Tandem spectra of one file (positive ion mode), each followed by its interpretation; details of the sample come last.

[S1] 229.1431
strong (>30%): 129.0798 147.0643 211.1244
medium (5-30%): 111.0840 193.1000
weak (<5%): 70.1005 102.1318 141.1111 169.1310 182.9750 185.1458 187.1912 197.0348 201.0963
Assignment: Composition C12H21O4+; not identified further. This scan alone may not settle the call. Much of the strong signal is not assigned to this ion. Elutes at 5.8 min.

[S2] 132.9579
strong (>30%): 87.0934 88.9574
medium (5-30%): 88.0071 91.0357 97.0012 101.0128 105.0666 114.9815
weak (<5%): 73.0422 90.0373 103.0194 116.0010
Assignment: Reads as inorganic or metal-containing ion. This scan alone may not settle the call. Elutes at 5.8 min.

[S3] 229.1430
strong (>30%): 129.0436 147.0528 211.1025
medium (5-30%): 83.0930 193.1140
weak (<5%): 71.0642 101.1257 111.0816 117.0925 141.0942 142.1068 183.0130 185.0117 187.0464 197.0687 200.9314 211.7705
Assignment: Composition C12H21O4+; not identified further. This scan alone may not settle the call. Much of the strong signal is not assigned to this ion. Elutes at 5.8 min.

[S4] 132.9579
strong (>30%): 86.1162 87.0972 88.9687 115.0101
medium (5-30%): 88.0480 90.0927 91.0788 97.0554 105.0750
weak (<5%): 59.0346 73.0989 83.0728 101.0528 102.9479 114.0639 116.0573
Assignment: Reads as inorganic or metal-containing ion. This scan alone may not settle the call. Elutes at 5.8 min.

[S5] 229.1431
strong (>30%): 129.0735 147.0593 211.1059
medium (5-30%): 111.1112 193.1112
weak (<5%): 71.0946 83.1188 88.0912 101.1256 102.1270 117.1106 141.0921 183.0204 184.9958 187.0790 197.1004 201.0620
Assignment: Composition C12H21O4+; not identified further. This scan alone may not settle the call. Much of the strong signal is not assigned to this ion. Elutes at 5.9 min.

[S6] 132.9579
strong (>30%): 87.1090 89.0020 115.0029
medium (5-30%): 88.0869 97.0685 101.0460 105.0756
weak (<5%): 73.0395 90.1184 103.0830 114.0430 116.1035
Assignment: Reads as inorganic or metal-containing ion. This scan alone may not settle the call. Elutes at 5.9 min.

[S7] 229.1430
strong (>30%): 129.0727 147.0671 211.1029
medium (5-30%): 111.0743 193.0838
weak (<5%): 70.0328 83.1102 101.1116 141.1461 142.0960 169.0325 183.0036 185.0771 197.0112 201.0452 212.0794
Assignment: Ion formula probably C12H21O4+. This scan alone may not settle the call. Much of the strong signal is not assigned to this ion. Elutes at 5.9 min.

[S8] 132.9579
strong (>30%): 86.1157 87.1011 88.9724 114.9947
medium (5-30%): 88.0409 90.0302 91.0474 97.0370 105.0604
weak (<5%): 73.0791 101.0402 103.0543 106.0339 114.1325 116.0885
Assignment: Reads as inorganic or metal-containing ion. This scan alone may not settle the call. Elutes at 5.9 min.

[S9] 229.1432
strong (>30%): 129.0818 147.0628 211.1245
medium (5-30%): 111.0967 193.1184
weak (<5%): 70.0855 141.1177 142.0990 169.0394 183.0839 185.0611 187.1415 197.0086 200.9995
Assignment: Ion formula probably C12H21O4+. This scan alone may not settle the call. Much of the strong signal is not assigned to this ion. Elutes at 5.9 min.

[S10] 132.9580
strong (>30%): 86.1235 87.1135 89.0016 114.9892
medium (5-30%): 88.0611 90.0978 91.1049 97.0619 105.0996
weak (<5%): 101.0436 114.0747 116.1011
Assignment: Reads as inorganic or metal-containing ion. This scan alone may not settle the call. Elutes at 5.9 min.

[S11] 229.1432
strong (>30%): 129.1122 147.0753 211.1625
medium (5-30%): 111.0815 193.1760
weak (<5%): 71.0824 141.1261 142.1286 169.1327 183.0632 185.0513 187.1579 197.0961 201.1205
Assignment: Ion formula probably C12H21O4+. This scan alone may not settle the call. Much of the strong signal is not assigned to this ion. Elutes at 5.9 min.

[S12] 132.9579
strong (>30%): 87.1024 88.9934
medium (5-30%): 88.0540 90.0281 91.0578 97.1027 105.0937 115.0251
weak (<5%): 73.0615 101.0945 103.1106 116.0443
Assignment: Reads as inorganic or metal-containing ion. This scan alone may not settle the call. Elutes at 5.9 min.

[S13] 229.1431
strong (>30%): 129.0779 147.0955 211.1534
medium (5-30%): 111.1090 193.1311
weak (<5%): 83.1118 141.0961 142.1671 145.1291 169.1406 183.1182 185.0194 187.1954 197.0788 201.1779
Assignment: Ion formula probably C12H21O4+. This scan alone may not settle the call. Much of the strong signal is not assigned to this ion. Elutes at 5.9 min.

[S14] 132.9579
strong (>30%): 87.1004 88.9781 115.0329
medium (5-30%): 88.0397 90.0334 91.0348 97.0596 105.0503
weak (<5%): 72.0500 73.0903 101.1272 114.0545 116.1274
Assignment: Reads as inorganic or metal-containing ion. This scan alone may not settle the call. Elutes at 5.9 min.

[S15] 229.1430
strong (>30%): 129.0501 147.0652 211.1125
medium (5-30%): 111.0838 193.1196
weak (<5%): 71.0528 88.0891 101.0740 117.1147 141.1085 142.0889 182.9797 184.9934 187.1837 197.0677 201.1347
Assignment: Composition C12H21O4+; not identified further. This scan alone may not settle the call. Much of the strong signal is not assigned to this ion. Elutes at 5.9 min.

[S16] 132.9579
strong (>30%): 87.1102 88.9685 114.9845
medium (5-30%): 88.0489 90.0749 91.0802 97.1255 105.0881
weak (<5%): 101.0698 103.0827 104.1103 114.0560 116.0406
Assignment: Reads as inorganic or metal-containing ion. This scan alone may not settle the call. Elutes at 5.9 min.

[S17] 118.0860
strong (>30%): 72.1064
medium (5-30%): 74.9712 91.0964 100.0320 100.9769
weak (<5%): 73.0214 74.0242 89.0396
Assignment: Ion formula probably C5H12NO2+. Much of the strong signal is not assigned to this ion. Elutes at 5.9 min.

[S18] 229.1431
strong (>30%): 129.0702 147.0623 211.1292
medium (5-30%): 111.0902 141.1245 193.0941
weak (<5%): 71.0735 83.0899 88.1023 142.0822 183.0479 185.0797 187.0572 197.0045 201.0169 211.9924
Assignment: Ion formula probably C12H21O4+. This scan alone may not settle the call. Elutes at 6.0 min.

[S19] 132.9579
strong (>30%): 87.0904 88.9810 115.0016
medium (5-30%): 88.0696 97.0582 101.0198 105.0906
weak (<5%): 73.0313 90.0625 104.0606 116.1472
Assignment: Reads as inorganic or metal-containing ion. This scan alone may not settle the call. Elutes at 6.0 min.

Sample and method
Organism: Homo sapiens
MS platform: LTQ Orbitrap Velos (Thermo Scientific)
Run details: material: maternal plasma
Project: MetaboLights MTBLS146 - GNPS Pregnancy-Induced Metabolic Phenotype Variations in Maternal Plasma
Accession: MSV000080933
